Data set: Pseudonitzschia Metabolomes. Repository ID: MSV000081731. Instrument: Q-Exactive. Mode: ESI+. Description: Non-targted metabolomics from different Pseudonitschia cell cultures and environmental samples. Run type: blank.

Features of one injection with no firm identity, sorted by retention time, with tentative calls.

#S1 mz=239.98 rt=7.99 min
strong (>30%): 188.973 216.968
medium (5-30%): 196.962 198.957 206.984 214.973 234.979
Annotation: Likely inorganic or metal-containing ion. (p = 0.80)

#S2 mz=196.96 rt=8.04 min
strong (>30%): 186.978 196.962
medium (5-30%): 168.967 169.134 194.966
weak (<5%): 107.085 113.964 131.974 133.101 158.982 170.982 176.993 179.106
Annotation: Likely inorganic or metal-containing ion. (p = 0.80)

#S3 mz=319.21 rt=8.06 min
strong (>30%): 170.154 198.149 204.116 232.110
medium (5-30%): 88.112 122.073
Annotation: No annotation.

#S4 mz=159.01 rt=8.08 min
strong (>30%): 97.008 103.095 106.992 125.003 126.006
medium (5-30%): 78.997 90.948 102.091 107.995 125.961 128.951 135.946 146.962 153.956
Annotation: Probably not a sample metabolite as such: calcium adduct ion, CaC6H5N3+. (p = 0.62)

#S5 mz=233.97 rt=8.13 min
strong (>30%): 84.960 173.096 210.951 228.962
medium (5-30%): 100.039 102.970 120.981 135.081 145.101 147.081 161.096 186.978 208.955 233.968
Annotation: Likely inorganic or metal-containing ion. (p = 0.80)

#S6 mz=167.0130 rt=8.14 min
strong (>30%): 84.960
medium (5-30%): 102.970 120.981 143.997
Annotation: Likely inorganic or metal-containing ion. (p = 0.80)

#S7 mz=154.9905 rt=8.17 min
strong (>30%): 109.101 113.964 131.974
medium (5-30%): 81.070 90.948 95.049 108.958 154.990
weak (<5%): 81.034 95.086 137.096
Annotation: Probably not a sample metabolite as such: iron adduct ion, FeC4H7N2O+. (p = 0.92)

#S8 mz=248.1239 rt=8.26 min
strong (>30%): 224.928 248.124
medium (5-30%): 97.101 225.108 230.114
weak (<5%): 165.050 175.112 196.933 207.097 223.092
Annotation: No annotation.

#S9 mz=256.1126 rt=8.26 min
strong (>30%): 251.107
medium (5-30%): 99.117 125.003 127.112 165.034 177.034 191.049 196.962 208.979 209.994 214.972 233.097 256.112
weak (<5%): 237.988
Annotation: No annotation.

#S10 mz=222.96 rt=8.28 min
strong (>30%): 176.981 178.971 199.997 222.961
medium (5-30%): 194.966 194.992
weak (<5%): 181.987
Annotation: Likely inorganic or metal-containing ion. This scan alone may not settle the call. (p = 0.78)

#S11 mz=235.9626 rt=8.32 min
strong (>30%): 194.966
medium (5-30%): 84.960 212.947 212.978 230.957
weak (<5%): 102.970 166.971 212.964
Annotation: Likely inorganic or metal-containing ion. (p = 0.80)

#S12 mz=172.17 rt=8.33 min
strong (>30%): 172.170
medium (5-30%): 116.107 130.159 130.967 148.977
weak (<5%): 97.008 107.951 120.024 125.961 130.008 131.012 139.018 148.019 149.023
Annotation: Unknown.

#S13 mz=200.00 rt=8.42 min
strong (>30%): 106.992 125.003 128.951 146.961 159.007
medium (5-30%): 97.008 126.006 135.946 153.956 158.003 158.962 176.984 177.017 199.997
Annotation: Likely inorganic or metal-containing ion. (p = 0.80)

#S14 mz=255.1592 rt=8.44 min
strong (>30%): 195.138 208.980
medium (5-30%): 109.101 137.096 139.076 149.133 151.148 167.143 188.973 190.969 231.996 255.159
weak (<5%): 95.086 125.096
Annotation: No confident match or formula.

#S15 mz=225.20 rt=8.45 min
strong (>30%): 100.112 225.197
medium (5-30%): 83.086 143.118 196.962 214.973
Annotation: Not annotated.

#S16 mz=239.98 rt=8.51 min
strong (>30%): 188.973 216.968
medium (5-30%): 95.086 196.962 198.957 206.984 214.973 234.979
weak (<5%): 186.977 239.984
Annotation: Likely inorganic or metal-containing ion. (p = 0.80)

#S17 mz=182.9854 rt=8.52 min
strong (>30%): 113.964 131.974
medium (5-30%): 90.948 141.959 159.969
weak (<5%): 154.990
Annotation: Likely inorganic or metal-containing ion. (p = 0.80)

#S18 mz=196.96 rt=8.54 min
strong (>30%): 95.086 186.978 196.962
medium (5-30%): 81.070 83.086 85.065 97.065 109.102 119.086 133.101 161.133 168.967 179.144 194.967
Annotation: No annotation.

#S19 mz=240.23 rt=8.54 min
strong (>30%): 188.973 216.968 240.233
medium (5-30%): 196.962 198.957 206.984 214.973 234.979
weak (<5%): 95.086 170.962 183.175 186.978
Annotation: Likely inorganic or metal-containing ion. (p = 0.80)

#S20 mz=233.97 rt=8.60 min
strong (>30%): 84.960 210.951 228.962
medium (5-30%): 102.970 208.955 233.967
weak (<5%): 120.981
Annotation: Likely inorganic or metal-containing ion. (p = 0.80)

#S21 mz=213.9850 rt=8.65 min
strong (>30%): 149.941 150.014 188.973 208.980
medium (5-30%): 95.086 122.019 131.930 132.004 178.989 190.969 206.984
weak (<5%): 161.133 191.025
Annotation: Likely inorganic or metal-containing ion. (p = 0.80)

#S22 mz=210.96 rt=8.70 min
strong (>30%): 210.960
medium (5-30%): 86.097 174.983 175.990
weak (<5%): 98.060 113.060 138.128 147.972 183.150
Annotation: No confident match or formula.

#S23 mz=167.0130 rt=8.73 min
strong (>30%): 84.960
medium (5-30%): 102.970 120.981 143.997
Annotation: Likely inorganic or metal-containing ion. (p = 0.80)

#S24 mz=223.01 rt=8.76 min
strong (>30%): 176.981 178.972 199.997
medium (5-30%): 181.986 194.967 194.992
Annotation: Likely inorganic or metal-containing ion. (p = 0.80)

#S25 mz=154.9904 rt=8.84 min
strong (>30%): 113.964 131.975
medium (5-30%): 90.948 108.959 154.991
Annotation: Likely inorganic or metal-containing ion. (p = 0.80)

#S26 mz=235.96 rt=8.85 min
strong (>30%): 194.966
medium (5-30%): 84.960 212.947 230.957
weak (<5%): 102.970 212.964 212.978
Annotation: Likely inorganic or metal-containing ion. (p = 0.80)

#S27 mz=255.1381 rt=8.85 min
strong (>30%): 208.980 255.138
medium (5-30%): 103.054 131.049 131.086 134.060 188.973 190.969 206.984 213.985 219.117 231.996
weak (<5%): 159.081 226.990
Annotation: Not annotated.

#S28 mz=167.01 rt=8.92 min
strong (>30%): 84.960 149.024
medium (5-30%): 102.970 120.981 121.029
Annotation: Likely inorganic or metal-containing ion. (p = 0.80)

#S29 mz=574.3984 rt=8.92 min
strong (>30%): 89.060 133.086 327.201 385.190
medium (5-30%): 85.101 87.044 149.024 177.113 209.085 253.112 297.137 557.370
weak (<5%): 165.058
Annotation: Unassigned.
